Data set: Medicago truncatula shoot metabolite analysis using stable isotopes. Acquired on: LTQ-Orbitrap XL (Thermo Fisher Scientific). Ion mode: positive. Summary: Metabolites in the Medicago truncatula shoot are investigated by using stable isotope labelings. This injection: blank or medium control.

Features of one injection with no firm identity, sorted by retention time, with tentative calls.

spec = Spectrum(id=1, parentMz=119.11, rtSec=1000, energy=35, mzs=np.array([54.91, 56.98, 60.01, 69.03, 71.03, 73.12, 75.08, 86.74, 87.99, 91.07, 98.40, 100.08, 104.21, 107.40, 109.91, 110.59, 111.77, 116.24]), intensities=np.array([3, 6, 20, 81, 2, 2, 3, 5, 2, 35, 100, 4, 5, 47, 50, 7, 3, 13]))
Best ion formula, uncertain: C6H15O2+. This spectrum alone may not be enough to confirm it.

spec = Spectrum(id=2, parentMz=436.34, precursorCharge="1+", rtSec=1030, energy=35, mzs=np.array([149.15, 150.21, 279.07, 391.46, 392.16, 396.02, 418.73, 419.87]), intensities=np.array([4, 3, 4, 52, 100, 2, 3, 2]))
Best ion formula, uncertain: C26H46NO4+. This spectrum alone may not be enough to confirm it.

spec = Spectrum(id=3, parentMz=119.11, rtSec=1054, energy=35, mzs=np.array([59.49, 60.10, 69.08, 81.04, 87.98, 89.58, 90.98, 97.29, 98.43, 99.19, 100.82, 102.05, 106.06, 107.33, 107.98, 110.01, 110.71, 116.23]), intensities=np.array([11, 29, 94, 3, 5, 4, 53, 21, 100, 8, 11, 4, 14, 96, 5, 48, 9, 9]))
Best ion formula, uncertain: C6H15O2+. This spectrum alone may not be enough to confirm it.

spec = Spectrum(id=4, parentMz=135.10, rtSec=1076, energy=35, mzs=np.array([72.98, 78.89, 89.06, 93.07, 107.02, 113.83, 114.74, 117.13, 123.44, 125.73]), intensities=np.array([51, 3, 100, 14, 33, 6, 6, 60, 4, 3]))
Best ion formula, uncertain: C6H15O3+. This spectrum alone may not be enough to confirm it.

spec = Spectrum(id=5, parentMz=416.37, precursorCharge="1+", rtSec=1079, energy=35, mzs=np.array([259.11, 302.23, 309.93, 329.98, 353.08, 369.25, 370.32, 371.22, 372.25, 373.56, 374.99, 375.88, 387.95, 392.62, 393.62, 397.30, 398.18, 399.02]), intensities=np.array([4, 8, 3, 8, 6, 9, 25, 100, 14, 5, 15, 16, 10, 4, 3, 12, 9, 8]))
Best ion formula, uncertain: C24H50NO4+. This spectrum alone may not be enough to confirm it.

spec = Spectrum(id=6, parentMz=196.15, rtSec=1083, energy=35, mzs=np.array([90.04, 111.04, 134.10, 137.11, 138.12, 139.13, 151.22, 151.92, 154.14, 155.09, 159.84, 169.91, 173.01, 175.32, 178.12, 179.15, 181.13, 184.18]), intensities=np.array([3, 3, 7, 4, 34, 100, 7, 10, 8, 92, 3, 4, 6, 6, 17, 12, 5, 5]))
Best ion formula, uncertain: C9H18N5+. This spectrum alone may not be enough to confirm it. The spectrum may be mixed.

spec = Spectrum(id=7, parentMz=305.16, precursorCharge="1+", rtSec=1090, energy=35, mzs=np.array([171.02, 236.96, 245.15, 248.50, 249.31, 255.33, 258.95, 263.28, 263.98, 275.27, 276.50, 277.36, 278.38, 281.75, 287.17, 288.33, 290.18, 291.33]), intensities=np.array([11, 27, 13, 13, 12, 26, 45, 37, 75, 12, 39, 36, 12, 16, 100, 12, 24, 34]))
Best ion formula, uncertain: C14H25O7+. This spectrum alone may not be enough to confirm it.

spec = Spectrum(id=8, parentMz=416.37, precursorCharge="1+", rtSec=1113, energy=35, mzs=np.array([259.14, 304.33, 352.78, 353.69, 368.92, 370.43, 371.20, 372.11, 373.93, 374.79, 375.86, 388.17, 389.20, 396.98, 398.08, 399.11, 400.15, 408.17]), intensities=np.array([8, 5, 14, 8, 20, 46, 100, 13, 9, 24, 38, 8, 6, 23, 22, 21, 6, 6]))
Best ion formula, uncertain: C24H50NO4+. This spectrum alone may not be enough to confirm it.
